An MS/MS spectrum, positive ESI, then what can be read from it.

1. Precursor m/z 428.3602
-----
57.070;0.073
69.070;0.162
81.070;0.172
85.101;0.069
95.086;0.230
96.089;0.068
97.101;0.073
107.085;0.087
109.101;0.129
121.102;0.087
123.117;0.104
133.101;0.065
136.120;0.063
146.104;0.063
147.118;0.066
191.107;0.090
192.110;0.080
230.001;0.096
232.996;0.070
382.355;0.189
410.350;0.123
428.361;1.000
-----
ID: Neutral losses: H2O to 410.350, CH2O2 to 382.355. Composition C29H47O2+; not identified further. The selected precursor is its M+1 isotope peak. Observed at 434 s.

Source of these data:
Organism: Homo sapiens
Acquired on: Q Exactive
Preparation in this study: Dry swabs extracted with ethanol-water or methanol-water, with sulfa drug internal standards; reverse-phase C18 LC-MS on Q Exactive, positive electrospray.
Sample metadata: clinical group: Staphylococcus aureus device infection; extract: ethanol-water (1:1); time: day 17; material: skin swab; treatment: bacteriophage therapy with antibiotics; method: C18 reverse phase, positive ESI, Q Exactive
Dataset: Bacteriophage
Tags: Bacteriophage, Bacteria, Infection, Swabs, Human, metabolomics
